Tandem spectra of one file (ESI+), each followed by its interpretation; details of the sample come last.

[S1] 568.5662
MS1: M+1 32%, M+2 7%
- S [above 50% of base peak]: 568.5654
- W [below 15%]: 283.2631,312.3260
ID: Ion formula C36H74NO3+; adduct and structure open. Class: Fatty Acyls. Retention time: 468 s. CE 23.
Peaks:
- 568.5654 C36H74NO3+ precursor
- 312.3260 C20H42NO+
- 283.2631 C18H35O2+

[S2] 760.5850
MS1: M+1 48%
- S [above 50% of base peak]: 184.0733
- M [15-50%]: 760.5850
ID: Ion C42H83NO8P+, likely [M+H]+ of C42H82NO8P; structure open. Class: Glycerophospholipids. This scan alone may not settle the call. Retention time: 469 s. CE 23.
Peaks:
- 760.5850 C42H83NO8P+ precursor
- 184.0733 C5H15NO4P+

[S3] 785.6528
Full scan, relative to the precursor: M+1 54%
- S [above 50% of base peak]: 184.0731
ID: Probably SM 40:2;O2, C45H89N2O6P, as [M+H]+. This scan alone may not settle the call. Retention time: 469 s. CE 23.
Peaks:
- 184.0731 C5H15NO4P+

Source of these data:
Organism: Homo sapiens
Mass spectrometer: Thermo Orbitrap Exploris 240
Preparation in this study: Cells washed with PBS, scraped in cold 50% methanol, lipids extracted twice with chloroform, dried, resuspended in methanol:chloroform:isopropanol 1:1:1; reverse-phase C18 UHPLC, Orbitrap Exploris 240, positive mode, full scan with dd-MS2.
Time: 72 hours post infection
Strain: HFF-hTERT fibroblasts
Material: cultured fibroblast cells
Treatment: HCMV infection (TB40/E-GFP)
This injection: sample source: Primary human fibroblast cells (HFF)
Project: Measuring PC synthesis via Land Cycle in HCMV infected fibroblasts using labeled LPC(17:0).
